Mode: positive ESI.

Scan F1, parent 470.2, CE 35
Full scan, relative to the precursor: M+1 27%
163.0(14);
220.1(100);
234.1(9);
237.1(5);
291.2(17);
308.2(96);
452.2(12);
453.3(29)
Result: Tentatively Di-caffeoyl-spermidine, O=C(C=Cc1ccc(O)c(O)c1)NCCCCNCCCNC(=O)C=Cc1ccc(O)c(O)c1 or a related isomer (C25H31N3O6, [M+H]+). This spectrum alone may not be enough to confirm it. (p = 0.69). Retention time: 38.6 min.
Possible structures for C25H31N3O6 [M+H]+ (probability): 0.32 Di-caffeoyl-spermidine, O=C(C=Cc1ccc(O)c(O)c1)NCCCCNCCCNC(=O)C=Cc1ccc(O)c(O)c1; 0.11 NCCCCN(CCCNC(=O)C=Cc1ccc(O)c(O)c1)C(=O)C=Cc1ccc(O)c(O)c1; 0.03 NCCCN(CCCCNC(=O)C=Cc1ccc(O)c(O)c1)C(=O)C=Cc1ccc(O)c(O)c1; 0.54 none of these

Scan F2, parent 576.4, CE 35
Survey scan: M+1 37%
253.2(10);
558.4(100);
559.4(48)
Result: Tentative composition C33H54NO7+. This spectrum alone may not be enough to confirm it. Retention time: 46.8 min.

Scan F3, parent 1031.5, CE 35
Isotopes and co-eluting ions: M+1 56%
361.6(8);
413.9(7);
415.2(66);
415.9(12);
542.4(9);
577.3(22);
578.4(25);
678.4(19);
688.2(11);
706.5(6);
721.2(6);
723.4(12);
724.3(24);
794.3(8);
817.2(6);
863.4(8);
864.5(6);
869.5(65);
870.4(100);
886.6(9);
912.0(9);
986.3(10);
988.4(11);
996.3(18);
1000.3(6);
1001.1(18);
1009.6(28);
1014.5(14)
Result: Tentative composition C51H83O21+. This spectrum alone may not be enough to confirm it. (p = 0.76). Retention time: 48.5 min.
Possible structures (probability): 0.20 Protodioscin, CC(CCC1(O)OC2CC3C4CC=C5CC(OC6OC(CO)C(OC7OC(C)C(O)C(O)C7O)C(O)C6OC6OC(C)C(O)C(O)C6O)CCC5(C)C4CCC3(C)C2C1C)COC1OC(CO)C(O)C(O)C1O as [M+H-H2O]+; 0.06 Pseudoprotodioscin, CC1=C(CCC(C)COC2OC(CO)C(O)C(O)C2O)OC2CC3C4CC=C5CC(OC6OC(CO)C(OC7OC(C)C(O)C(O)C7O)C(O)C6OC6OC(C)C(O)C(O)C6O)CCC5(C)C4CCC3(C)C12 as [M+H]+; 0.05 CC1=C(CCC(C)COC2OC(CO)C(O)C(O)C2O)OC2CC3C4CC=C5CC(OC6OC(CO)C(O)C(OC7OC(C)C(O)C(O)C7O)C6OC6OC(C)C(O)C(O)C6O)CCC5(C)C4CCC3(C)C12 as [M+H]+; 0.03 CC(CCC1(O)OC2CC3C4CC=C5CC(OC6OC(CO)C(O)C(OC7OC(C)C(O)C(O)C7O)C6OC6OC(C)C(O)C(O)C6O)CCC5(C)C4CCC3(C)C2C1C)COC1OC(CO)C(O)C(O)C1O as [M+H-H2O]+; 0.66 none of these

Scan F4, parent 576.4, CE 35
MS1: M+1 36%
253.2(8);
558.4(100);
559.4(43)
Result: Tentative composition C33H54NO7+. This spectrum alone may not be enough to confirm it. Retention time: 46.9 min.

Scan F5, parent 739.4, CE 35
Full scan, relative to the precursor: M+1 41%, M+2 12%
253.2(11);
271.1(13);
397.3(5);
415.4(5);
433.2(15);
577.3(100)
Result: Tentative composition C39H63O13+. This spectrum alone may not be enough to confirm it. Retention time: 48.3 min.

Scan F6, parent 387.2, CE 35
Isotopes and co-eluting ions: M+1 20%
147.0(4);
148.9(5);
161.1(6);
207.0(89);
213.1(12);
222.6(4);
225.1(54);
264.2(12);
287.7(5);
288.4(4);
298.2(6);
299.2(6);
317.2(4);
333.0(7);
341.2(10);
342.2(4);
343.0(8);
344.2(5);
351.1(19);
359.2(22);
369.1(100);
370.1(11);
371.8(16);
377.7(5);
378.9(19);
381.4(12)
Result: Tentative composition C19H31O8+. This spectrum alone may not be enough to confirm it. Retention time: 39.2 min.

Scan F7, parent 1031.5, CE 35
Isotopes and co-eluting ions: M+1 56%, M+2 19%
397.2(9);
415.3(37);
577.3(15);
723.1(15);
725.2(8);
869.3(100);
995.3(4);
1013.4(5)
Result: Tentative composition C51H83O21+. This spectrum alone may not be enough to confirm it. Retention time: 48.5 min.

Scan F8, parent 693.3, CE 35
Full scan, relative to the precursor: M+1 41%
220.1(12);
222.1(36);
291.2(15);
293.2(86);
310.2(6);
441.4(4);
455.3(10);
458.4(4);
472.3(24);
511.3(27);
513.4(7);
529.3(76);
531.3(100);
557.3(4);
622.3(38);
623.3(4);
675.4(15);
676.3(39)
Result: Tentative composition C37H49N4O9+. This spectrum alone may not be enough to confirm it. (p = 0.70). Retention time: 41.0 min.
Possible structures for C37H48N4O9 [M+H]+ (probability): 0.46 O=C(C=Cc1ccc(O)c(O)c1)NCCCN(CCCCNCCCNC(=O)CCc1ccc(O)c(O)c1)C(=O)CCc1ccc(O)c(O)c1; 0.54 none of these

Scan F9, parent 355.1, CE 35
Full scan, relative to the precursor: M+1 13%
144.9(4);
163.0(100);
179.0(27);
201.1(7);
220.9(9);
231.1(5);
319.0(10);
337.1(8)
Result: Tentative composition C16H19O9+. This spectrum alone may not be enough to confirm it. Retention time: 39.1 min.

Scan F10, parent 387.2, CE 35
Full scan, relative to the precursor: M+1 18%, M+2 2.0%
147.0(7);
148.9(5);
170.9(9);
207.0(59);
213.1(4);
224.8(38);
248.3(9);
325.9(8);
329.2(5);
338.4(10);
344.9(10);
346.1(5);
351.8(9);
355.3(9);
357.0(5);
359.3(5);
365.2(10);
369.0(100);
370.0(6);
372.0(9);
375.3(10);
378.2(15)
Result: Tentative composition C19H31O8+. This spectrum alone may not be enough to confirm it. Retention time: 39.3 min.

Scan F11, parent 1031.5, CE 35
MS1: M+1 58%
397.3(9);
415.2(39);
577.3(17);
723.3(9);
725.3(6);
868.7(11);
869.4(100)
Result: Tentative composition C51H83O21+. This spectrum alone may not be enough to confirm it. (p = 0.66). Retention time: 48.5 min.
Possible structures (probability): 0.17 Protodioscin, CC(CCC1(O)OC2CC3C4CC=C5CC(OC6OC(CO)C(OC7OC(C)C(O)C(O)C7O)C(O)C6OC6OC(C)C(O)C(O)C6O)CCC5(C)C4CCC3(C)C2C1C)COC1OC(CO)C(O)C(O)C1O as [M+H-H2O]+; 0.05 Pseudoprotodioscin, CC1=C(CCC(C)COC2OC(CO)C(O)C(O)C2O)OC2CC3C4CC=C5CC(OC6OC(CO)C(OC7OC(C)C(O)C(O)C7O)C(O)C6OC6OC(C)C(O)C(O)C6O)CCC5(C)C4CCC3(C)C12 as [M+H]+; 0.05 CC1=C(CCC(C)COC2OC(CO)C(O)C(O)C2O)OC2CC3C4CC=C5CC(OC6OC(CO)C(O)C(OC7OC(C)C(O)C(O)C7O)C6OC6OC(C)C(O)C(O)C6O)CCC5(C)C4CCC3(C)C12 as [M+H]+; 0.03 CC(CCC1(O)OC2CC3C4CC=C5CC(OC6OC(CO)C(O)C(OC7OC(C)C(O)C(O)C7O)C6OC6OC(C)C(O)C(O)C6O)CCC5(C)C4CCC3(C)C2C1C)COC1OC(CO)C(O)C(O)C1O as [M+H-H2O]+; 0.70 none of these

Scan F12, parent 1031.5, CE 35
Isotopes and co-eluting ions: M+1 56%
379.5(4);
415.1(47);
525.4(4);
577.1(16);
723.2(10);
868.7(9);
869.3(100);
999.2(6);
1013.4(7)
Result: Tentative composition C51H83O21+. This spectrum alone may not be enough to confirm it. Retention time: 48.5 min.

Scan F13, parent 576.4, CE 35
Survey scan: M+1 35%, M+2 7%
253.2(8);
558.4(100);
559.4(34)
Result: Tentative composition C33H54NO7+. This spectrum alone may not be enough to confirm it. Retention time: 47.8 min.

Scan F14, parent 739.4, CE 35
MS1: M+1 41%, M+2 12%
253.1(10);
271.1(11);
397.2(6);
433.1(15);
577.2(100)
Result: Tentative composition C39H63O13+. This spectrum alone may not be enough to confirm it. Retention time: 48.3 min.

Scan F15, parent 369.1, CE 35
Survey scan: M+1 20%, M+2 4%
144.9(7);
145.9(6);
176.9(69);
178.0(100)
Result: Tentatively 3-O-Feruloylquinic acid, COc1cc(C=CC(=O)OC2CC(O)(C(=O)O)CC(O)C2O)ccc1O or a related isomer (C17H20O9, [M+H]+). This spectrum alone may not be enough to confirm it. (p = 0.56). Retention time: 42.6 min.
Possible structures for C17H20O9 [M+H]+ (probability): 0.23 3-O-Feruloylquinic acid, COc1cc(C=CC(=O)OC2CC(O)(C(=O)O)CC(O)C2O)ccc1O; 0.20 Methyl chlorogenate, COC(=O)C1(O)CC(O)C(O)C(OC(=O)C=Cc2ccc(O)c(O)c2)C1; 0.12 4-Feruloylquinic acid, COc1cc(C=CC(=O)OC2C(O)CC(O)(C(=O)O)CC2O)ccc1O; 0.45 none of these

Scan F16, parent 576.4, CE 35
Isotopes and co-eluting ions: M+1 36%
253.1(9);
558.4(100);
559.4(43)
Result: Tentative composition C33H54NO7+. This spectrum alone may not be enough to confirm it. Retention time: 47.7 min.

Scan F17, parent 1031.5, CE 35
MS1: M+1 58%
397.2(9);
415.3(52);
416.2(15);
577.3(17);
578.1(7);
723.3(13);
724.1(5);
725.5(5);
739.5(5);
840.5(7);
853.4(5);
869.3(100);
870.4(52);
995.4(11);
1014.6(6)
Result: Tentative composition C51H83O21+. This spectrum alone may not be enough to confirm it. (p = 0.69). Retention time: 48.5 min.
Possible structures (probability): 0.17 Protodioscin, CC(CCC1(O)OC2CC3C4CC=C5CC(OC6OC(CO)C(OC7OC(C)C(O)C(O)C7O)C(O)C6OC6OC(C)C(O)C(O)C6O)CCC5(C)C4CCC3(C)C2C1C)COC1OC(CO)C(O)C(O)C1O as [M+H-H2O]+; 0.05 Pseudoprotodioscin, CC1=C(CCC(C)COC2OC(CO)C(O)C(O)C2O)OC2CC3C4CC=C5CC(OC6OC(CO)C(OC7OC(C)C(O)C(O)C7O)C(O)C6OC6OC(C)C(O)C(O)C6O)CCC5(C)C4CCC3(C)C12 as [M+H]+; 0.05 CC1=C(CCC(C)COC2OC(CO)C(O)C(O)C2O)OC2CC3C4CC=C5CC(OC6OC(CO)C(O)C(OC7OC(C)C(O)C(O)C7O)C6OC6OC(C)C(O)C(O)C6O)CCC5(C)C4CCC3(C)C12 as [M+H]+; 0.03 CC(CCC1(O)OC2CC3C4CC=C5CC(OC6OC(CO)C(O)C(OC7OC(C)C(O)C(O)C7O)C6OC6OC(C)C(O)C(O)C6O)CCC5(C)C4CCC3(C)C2C1C)COC1OC(CO)C(O)C(O)C1O as [M+H-H2O]+; 0.70 none of these

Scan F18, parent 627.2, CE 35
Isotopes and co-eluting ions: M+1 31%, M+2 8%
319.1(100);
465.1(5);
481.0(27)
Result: Tentative composition C27H31O17+. This spectrum alone may not be enough to confirm it. (p = 0.69). Retention time: 40.2 min.

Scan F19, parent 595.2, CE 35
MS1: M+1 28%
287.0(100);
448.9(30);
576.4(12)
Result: Tentative composition C27H31O15+. This spectrum alone may not be enough to confirm it. (p = 0.84). Retention time: 44.3 min.

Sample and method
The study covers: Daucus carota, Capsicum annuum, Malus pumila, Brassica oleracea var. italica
Instrument: LTQ-FT (Thermo Fisher Scientific)
Run details: tissue: fruit; isolate: KDRI2022_SE62_KP006; organism: Solanum melongena
Dataset: LC-MS analysis of 15 vegetables and fruits
Accession: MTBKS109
